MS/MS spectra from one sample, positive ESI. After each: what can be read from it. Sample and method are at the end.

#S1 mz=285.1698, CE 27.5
>70%: 81.0342 [C5H5O+] | 30-70%: 95.0497 [C6H7O+] / 193.1225 [C12H17O2+ loss of C3H8O3] | 10-30%: 55.0551 [C4H7+] / 57.0344 [C3H5O+] / 67.0551 [C5H7+] / 79.0549 [C6H7+] / 81.0706 [C6H9+] / 83.0862 [C6H11+] / 85.0291 [C4H5O2+] / 91.0549 [C7H7+] / 93.0706 [C7H9+] / 105.0704 [C8H9+] / 111.0809 [C7H11O+] / 119.0860 [C9H11+] / 147.1170 [C11H15+] / 157.1014 [C12H13+] / 175.1119 [C12H15O+] / 211.1331 [C12H19O3+ loss of C3H6O2] / 285.1697 [C15H25O5+ precursor] | <10%: 131.0856 [C10H11+] / 267.1598 [C15H23O4+ loss of H2O]
Annotation: Ion C15H25O5+, likely [M+H]+ of C15H24O5; structure open. (p = 0.73).
Chance of each structure for C15H24O5 [M+H]+: O=C(CCCCCCCc1ccco1)OCC(O)CO (in silico), p=11% | CCC=CCC1C(=O)CCC1CC(=O)OCC(O)CO, p=10% | none of these, p=79%

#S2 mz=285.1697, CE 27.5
>70%: 81.0342 [C5H5O+] / 85.0291 [C4H5O2+] / 193.1225 [C12H17O2+ loss of C3H8O3] | 30-70%: 55.0551 [C4H7+] / 57.0344 [C3H5O+] / 67.0551 [C5H7+] / 79.0550 [C6H7+] / 81.0706 [C6H9+] / 83.0862 [C6H11+] / 91.0549 [C7H7+] / 93.0705 [C7H9+] / 95.0497 [C6H7O+] / 105.0704 [C8H9+] / 119.0859 [C9H11+] / 147.1169 [C11H15+] / 211.1330 [C12H19O3+ loss of C3H6O2] / 285.1693 [C15H25O5+ precursor] | 10-30%: 83.0498 [C5H7O+] / 95.0861 [C7H11+] / 133.1014 [C10H13+] / 157.1014 [C12H13+] / 175.1120 [C12H15O+]
Annotation: Ion C15H25O5+, likely [M+H]+ of C15H24O5; structure open. (p = 0.73).
Chance of each structure for C15H24O5 [M+H]+: O=C(CCCCCCCc1ccco1)OCC(O)CO (in silico), p=11% | CCC=CCC1C(=O)CCC1CC(=O)OCC(O)CO, p=10% | none of these, p=79%

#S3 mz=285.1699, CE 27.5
>70%: 81.0343 [C5H5O+] | 30-70%: 193.1227 [C12H17O2+ loss of C3H8O3] | 10-30%: 67.0551 [C5H7+] / 79.0550 [C6H7+] / 81.0707 [C6H9+] / 83.0863 [C6H11+] / 91.0549 [C7H7+] / 95.0498 [C6H7O+] / 105.0705 [C8H9+] / 111.0810 [C7H11O+] / 119.0859 [C9H11+] / 157.1013 [C12H13+] / 175.1120 [C12H15O+] | <10%: 55.0552 [C4H7+] / 57.0345 [C3H5O+] / 93.0705 [C7H9+] / 121.1015 [C9H13+] / 129.0703 [C10H9+] / 131.0859 [C10H11+] / 147.1171 [C11H15+] / 267.1593 [C15H23O4+ loss of H2O] / 270.0532
Annotation: Ion C15H25O5+, likely [M+H]+ of C15H24O5; structure open. (p = 0.72).
Chance of each structure for C15H24O5 [M+H]+: O=C(CCCCCCCc1ccco1)OCC(O)CO (in silico), p=11% | CCC=CCC1C(=O)CCC1CC(=O)OCC(O)CO, p=10% | none of these, p=79%

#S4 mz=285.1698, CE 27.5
>70%: 81.0342 [C5H5O+] | 30-70%: 57.0344 [C3H5O+] / 67.0551 [C5H7+] / 81.0706 [C6H9+] / 85.0291 [C4H5O2+] / 91.0549 [C7H7+] / 95.0497 [C6H7O+] / 193.1225 [C12H17O2+ loss of C3H8O3] / 211.1331 [C12H19O3+ loss of C3H6O2] / 285.1693 [C15H25O5+ precursor] | 10-30%: 55.0551 [C4H7+] / 79.0550 [C6H7+] / 83.0863 [C6H11+] / 93.0705 [C7H9+] / 105.0704 [C8H9+] / 111.0808 [C7H11O+] / 119.0860 [C9H11+] / 131.0858 [C10H11+] / 147.1170 [C11H15+] / 157.1015 [C12H13+] / 175.1121 [C12H15O+] / 270.0523
Annotation: Ion C15H25O5+, likely [M+H]+ of C15H24O5; structure open. Class: Fatty Acyls. (p = 0.73).
Chance of each structure for C15H24O5 [M+H]+: O=C(CCCCCCCc1ccco1)OCC(O)CO (in silico), p=11% | CCC=CCC1C(=O)CCC1CC(=O)OCC(O)CO, p=10% | none of these, p=79%

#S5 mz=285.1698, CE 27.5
>70%: 81.0342 [C5H5O+] | 30-70%: 193.1225 [C12H17O2+ loss of C3H8O3] | 10-30%: 67.0551 [C5H7+] / 79.0550 [C6H7+] / 81.0706 [C6H9+] / 83.0863 [C6H11+] / 91.0549 [C7H7+] / 95.0497 [C6H7O+] / 105.0705 [C8H9+] / 119.0858 [C9H11+] / 175.1118 [C12H15O+] | <10%: 55.0552 [C4H7+] / 57.0345 [C3H5O+] / 93.0706 [C7H9+] / 107.0497 [C7H7O+] / 111.0808 [C7H11O+] / 129.0703 [C10H9+] / 131.0860 [C10H11+] / 147.1168 [C11H15+] / 157.1014 [C12H13+] / 211.1328 [C12H19O3+ loss of C3H6O2] / 267.1598 [C15H23O4+ loss of H2O]
Annotation: Ion C15H25O5+, likely [M+H]+ of C15H24O5; structure open. Class: Fatty Acyls. (p = 0.72).
Chance of each structure for C15H24O5 [M+H]+: O=C(CCCCCCCc1ccco1)OCC(O)CO (in silico), p=11% | CCC=CCC1C(=O)CCC1CC(=O)OCC(O)CO, p=10% | none of these, p=79%

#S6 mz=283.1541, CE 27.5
>70%: 55.0551 [C4H7+] / 79.0549 [C6H7+] / 91.0548 [C7H7+] / 93.0705 [C7H9+] / 163.1118 [C11H15O+] / 283.1533 [C15H23O5+ precursor] | 30-70%: 55.0187 [C3H3O+] / 57.0344 [C3H5O+] / 67.0551 [C5H7+] / 81.0342 [C5H5O+] / 81.0706 [C6H9+] / 83.0134 [C4H3O2+] / 83.0498 [C5H7O+] / 83.0863 [C6H11+] / 105.0703 [C8H9+] / 107.0497 [C7H7O+] / 107.0860 [C8H11+] / 119.0858 [C9H11+] / 121.1015 [C9H13+] / 135.1170 [C10H15+] / 145.1012 [C11H13+] / 205.0495
Annotation: Ion C15H23O5+, likely [M+H]+ of C15H22O5; structure open. (p = 0.81).

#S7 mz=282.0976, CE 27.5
>70%: 69.0707 [C5H9+] / 282.0972 [C13H16NO6+ precursor] | 30-70%: 140.0707 [C7H10NO2+] / 168.0657 [C8H10NO3+] / 169.0497 [C8H9O4+] | 10-30%: 55.0187 [C3H3O+] / 69.0343 [C4H5O+] / 70.0660 [C4H8N+] / 97.0290 [C5H5O2+] / 97.0653 [C6H9O+] / 112.0761 [C6H10NO+] / 137.0594 [C8H9O2+] | <10%: 56.9657 / 67.0549 [C5H7+] / 81.0341 / 84.0816 [C5H10N+] / 95.0496 [C6H7O+] / 98.9758 / 109.0292 [C6H5O2+] / 120.0447 / 121.0288 [C7H5O2+] / 123.0444 [C7H7O2+]
Annotation: Ion formula probably C13H16NO6+. (p = 0.87).

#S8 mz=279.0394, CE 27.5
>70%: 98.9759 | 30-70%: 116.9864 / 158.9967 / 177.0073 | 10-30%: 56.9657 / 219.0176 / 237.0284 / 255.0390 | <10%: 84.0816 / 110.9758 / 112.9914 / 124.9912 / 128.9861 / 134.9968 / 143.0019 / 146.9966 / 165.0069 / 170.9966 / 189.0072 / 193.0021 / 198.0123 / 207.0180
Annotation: Likely calcium adduct ion: CaC8H15O8+. (p = 0.93).

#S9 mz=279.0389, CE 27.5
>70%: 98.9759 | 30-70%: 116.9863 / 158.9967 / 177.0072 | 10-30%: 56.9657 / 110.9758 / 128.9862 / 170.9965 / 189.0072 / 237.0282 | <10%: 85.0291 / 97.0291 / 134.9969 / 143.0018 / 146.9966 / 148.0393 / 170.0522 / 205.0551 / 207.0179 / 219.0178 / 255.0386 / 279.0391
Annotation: Likely calcium adduct ion: CaC8H15O8+. (p = 0.93).

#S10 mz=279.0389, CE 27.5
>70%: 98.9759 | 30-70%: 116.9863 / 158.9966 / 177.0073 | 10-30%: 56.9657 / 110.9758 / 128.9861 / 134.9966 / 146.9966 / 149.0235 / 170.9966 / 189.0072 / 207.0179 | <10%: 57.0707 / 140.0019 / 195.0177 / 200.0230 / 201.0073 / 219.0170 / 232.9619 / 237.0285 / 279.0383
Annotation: Likely calcium adduct ion: CaC8H15O8+. (p = 0.93).

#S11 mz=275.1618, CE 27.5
>70%: 275.1618 [C15H24NaO3+ precursor] | 10-30%: 81.0706 [C6H9+] / 93.0705 [C7H9+] / 95.0861 [C7H11+] | <10%: 55.0551 [C4H7+] / 67.0551 [C5H7+] / 69.0707 [C5H9+] / 79.0549 [C6H7+] / 83.0862 [C6H11+] / 91.0548 [C7H7+] / 98.9759 / 105.0703 [C8H9+] / 107.0860 [C8H11+] / 109.1016 [C8H13+] / 119.0859 [C9H11+] / 121.1016 [C9H13+] / 123.1173 [C9H15+] / 133.1014 [C10H13+] / 135.1167 [C10H15+] / 147.1172 [C11H15+] / 149.1326 [C11H17+] / 163.1485 [C12H19+]
Annotation: Ion formula probably C15H24NaO3+. The call may need more than this one scan. (p = 0.60).

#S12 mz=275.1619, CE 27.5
>70%: 275.1620 [C15H24NaO3+ precursor] | 10-30%: 105.0704 [C8H9+] | <10%: 55.0550 [C4H7+] / 67.0552 [C5H7+] / 69.0706 [C5H9+] / 79.0551 [C6H7+] / 81.0706 [C6H9+] / 91.0549 [C7H7+] / 93.0703 [C7H9+] / 95.0862 [C7H11+] / 107.0862 [C8H11+] / 109.1017 [C8H13+] / 119.0859 [C9H11+] / 121.1014 [C9H13+] / 131.0857 [C10H11+] / 133.1015 [C10H13+] / 135.1170 [C10H15+] / 145.1013 [C11H13+] / 147.1173 [C11H15+] / 149.1325 [C11H17+] / 159.1171 [C12H15+] / 257.1902
Annotation: Ion formula probably C15H24NaO3+. The call may need more than this one scan. (p = 0.64).

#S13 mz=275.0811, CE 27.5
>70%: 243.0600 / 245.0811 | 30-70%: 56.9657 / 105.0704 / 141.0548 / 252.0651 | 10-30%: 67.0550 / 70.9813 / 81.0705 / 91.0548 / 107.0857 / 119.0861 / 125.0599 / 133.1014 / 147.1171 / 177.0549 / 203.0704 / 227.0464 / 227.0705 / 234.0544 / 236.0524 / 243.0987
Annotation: By mass alone: 141.0548 C7H9O3+, 125.0599 C7H9O2+, 119.0861 C9H11+, 107.0857 C8H11+, 105.0704 C8H9+, 91.0548 C7H7+. Formula: undetermined. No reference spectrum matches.

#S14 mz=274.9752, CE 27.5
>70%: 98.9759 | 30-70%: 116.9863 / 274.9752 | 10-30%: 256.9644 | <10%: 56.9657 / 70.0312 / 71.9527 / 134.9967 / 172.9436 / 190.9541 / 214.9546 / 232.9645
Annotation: Reads as inorganic or metal-containing ion. (p = 0.80).

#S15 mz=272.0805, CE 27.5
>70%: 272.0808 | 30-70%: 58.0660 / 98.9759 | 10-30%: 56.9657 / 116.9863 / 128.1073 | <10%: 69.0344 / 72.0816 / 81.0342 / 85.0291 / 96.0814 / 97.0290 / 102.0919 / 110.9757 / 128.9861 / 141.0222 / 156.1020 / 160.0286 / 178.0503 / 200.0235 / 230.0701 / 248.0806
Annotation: Precursor loses C2H2O to 230.0701. By mass alone: 156.1020 C8H14NO2+, 128.1073 C7H14NO+, 102.0919 C5H12NO+. Formula: undetermined. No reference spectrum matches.

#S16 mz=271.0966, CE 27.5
>70%: 91.0548 [C7H7+] | 30-70%: 253.0861 [C16H13O3+ loss of H2O] | <10%: 65.0395 / 105.0706 / 121.0287 [C7H5O2+] / 137.0598 [C8H9O2+] / 147.0444 / 151.0392 [C8H7O3+] / 175.0392 [C10H7O3+ loss of C6H8O] / 179.0858 [C14H11+ loss of C2H4O4] / 207.0806 / 225.0914 [C15H13O2+ loss of CH2O2] / 235.0746 / 271.0959 [C16H15O4+ precursor]
Annotation: Ion C16H15O4+, likely [M+H]+ of C16H14O4; structure open. (p = 0.83).
Chance of each structure for C16H14O4 [M+H]+: O=C1OC(Cc2ccccc2)Cc2cc(O)cc(O)c21 (in silico), p=9% | 5-hydroxy-5-(2-phenylethyl)-4H-1-benzofuran-2,6-dione, O=C1C=C2CC(O)(CCc3ccccc3)C(=O)C=C2O1, p=6% | none of these, p=85%

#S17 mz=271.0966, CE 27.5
>70%: 91.0549 [C7H7+] | 30-70%: 253.0862 [C16H13O3+ loss of H2O] | 10-30%: 163.0391 [C9H7O3+] | <10%: 79.0550 / 81.0705 / 93.0705 [C7H9+] / 95.0861 / 105.0703 / 107.0862 / 119.0859 [C9H11+] / 121.1015 / 135.0443 [C8H7O2+] / 137.0600 / 145.1017 / 151.0390 [C8H7O3+] / 175.0393 [C10H7O3+ loss of C6H8O] / 179.0859 / 197.0960 [C14H13O+ loss of C2H2O3] / 225.0912 [C15H13O2+ loss of CH2O2] / 235.0757 / 243.1018 [C15H15O3+ loss of CO] / 271.0959 [C16H15O4+ precursor]
Annotation: Ion C16H15O4+, likely [M+H]+ of C16H14O4; structure open. (p = 0.81).
Chance of each structure for C16H14O4 [M+H]+: O=C1OC(Cc2ccccc2)Cc2cc(O)cc(O)c21 (in silico), p=9% | 5-hydroxy-5-(2-phenylethyl)-4H-1-benzofuran-2,6-dione, O=C1C=C2CC(O)(CCc3ccccc3)C(=O)C=C2O1, p=6% | none of these, p=85%

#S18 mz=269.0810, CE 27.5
>70%: 165.0185 [C8H5O4+] | 30-70%: 183.0291 | 10-30%: 269.0811 [C16H13O4+ precursor] | <10%: 55.0188 [C3H3O+] / 68.9979 / 81.0342 / 123.0082 / 137.0235 / 141.0183 [C6H5O4+] / 227.0704
Annotation: Ion C16H13O4+, likely [M+H]+ of C16H12O4; structure open. Class: Flavonoids. (p = 0.87).

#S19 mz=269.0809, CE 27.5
>70%: 165.0184 [C8H5O4+] | 30-70%: 183.0290 | 10-30%: 269.0810 [C16H13O4+ precursor] | <10%: 55.0187 [C3H3O+] / 68.9979 / 81.0342 / 123.0080 / 137.0235 / 141.0184 [C6H5O4+] / 227.0704
Annotation: Ion C16H13O4+, likely [M+H]+ of C16H12O4; structure open. (p = 0.87).

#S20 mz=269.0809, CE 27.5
>70%: 165.0184 [C8H5O4+] | 30-70%: 183.0290 | 10-30%: 269.0811 [C16H13O4+ precursor] | <10%: 55.0188 [C3H3O+] / 68.9979 / 81.0341 / 123.0078 / 137.0234 / 141.0184 [C6H5O4+] / 227.0706
Annotation: Ion C16H13O4+, likely [M+H]+ of C16H12O4; structure open. (p = 0.87).

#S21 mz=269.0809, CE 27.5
>70%: 165.0184 [C8H5O4+] | 30-70%: 183.0290 | 10-30%: 269.0811 [C16H13O4+ precursor] | <10%: 55.0188 [C3H3O+] / 68.9979 / 79.0186 / 81.0342 / 123.0080 / 137.0234 / 141.0184 [C6H5O4+] / 227.0704
Annotation: Ion C16H13O4+, likely [M+H]+ of C16H12O4; structure open. Class: Flavonoids. (p = 0.87).

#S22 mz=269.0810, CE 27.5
>70%: 165.0184 [C8H5O4+] | 30-70%: 167.0341 [C8H7O4+] / 183.0290 / 269.0811 [C16H13O4+ precursor] | 10-30%: 65.0394 [C5H5+] | <10%: 55.0187 [C3H3O+] / 68.9979 [C3HO2+] / 79.0185 / 81.0342 / 93.0341 [C6H5O+] / 121.0288 [C7H5O2+] / 137.0235 / 141.0184 [C6H5O4+] / 149.0235 [C8H5O3+] / 227.0703 / 251.0702
Annotation: Ion C16H13O4+, likely [M+H]+ of C16H12O4; structure open. (p = 0.85).

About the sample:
Study organism: Amorpha fruticosa
Acquired on: Q Exactive
Dataset: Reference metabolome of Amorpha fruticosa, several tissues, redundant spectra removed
